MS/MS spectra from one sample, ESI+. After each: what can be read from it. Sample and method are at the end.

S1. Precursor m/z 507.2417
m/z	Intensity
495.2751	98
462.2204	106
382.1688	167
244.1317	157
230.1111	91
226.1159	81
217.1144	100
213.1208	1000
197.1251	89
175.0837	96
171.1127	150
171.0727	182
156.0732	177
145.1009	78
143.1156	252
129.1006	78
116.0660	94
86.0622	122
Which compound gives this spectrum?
Losses from the precursor: CH3NO to 462.2204. No confident formula. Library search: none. RT 3.0 min.

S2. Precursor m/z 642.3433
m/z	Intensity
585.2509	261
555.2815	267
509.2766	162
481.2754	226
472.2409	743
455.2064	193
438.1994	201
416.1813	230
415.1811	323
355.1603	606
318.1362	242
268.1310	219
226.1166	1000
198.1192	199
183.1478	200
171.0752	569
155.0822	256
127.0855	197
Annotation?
C28H48N7O10+; most likely C28H47N7O10 as [M+H]+. No structure assigned. This scan alone may not settle the call. Estimated probability 0.89. RT 3.2 min.
Annotated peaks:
m/z 127.0855 C6H11N2O+
m/z 171.0752 C7H11N2O3+
m/z 183.1478 C10H19N2O+
m/z 226.1166 C10H16N3O3+
m/z 415.1811 C17H27N4O8+

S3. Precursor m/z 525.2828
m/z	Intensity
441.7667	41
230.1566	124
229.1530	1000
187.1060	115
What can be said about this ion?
No confident formula. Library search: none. RT 4.1 min.

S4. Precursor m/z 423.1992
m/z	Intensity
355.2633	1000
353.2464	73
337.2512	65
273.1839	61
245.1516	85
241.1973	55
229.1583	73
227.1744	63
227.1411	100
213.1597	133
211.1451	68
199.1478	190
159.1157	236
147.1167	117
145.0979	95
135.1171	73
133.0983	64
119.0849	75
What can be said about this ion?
Fragments with one fitting formula: 159.1157 C12H15+, 135.1171 C10H15+, 119.0849 C9H11+. No confident formula. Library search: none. RT 5.4 min.

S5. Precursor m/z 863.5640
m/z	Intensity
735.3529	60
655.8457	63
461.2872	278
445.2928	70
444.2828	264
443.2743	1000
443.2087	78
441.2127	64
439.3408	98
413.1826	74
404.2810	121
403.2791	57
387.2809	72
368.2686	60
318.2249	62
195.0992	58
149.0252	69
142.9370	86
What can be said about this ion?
Tentative composition C50H80NaO10+. This scan alone may not settle the call. Estimated probability 0.89. RT 5.9 min.
Annotated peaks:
m/z 387.2809 C23H40NaO3+
m/z 439.3408 C26H47O5+

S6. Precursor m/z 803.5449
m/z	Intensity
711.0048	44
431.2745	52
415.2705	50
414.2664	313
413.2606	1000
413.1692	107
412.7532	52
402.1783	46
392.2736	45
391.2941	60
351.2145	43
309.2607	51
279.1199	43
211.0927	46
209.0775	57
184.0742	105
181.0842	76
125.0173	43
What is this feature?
Tentative composition C48H76NaO8+. This scan alone may not settle the call. Estimated probability 0.81. RT 5.9 min.
Annotated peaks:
m/z 181.0842 C10H13O3+

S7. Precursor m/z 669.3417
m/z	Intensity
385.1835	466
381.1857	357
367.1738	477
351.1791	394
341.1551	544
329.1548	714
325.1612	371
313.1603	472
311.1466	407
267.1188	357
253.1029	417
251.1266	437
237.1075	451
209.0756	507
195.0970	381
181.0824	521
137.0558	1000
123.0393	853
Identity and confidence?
Formula candidates: C32H54NaO13+, score 0.12. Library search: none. RT 10.4 min.

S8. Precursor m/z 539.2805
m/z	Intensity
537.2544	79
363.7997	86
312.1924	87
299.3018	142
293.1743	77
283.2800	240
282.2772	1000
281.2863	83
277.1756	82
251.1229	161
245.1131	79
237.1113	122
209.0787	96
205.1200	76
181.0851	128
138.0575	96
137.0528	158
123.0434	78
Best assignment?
No confident formula. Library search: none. RT 10.8 min.

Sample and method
Organism or sample type: Mus musculus
Mass spectrometer: maXis
Preparation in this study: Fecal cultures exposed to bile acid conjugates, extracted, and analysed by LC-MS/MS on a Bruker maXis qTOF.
Run details: dose: 50 uM; method: LC-MS maXis; treatment: Tyr-conjugated bile acid; material: fecal culture
Dataset: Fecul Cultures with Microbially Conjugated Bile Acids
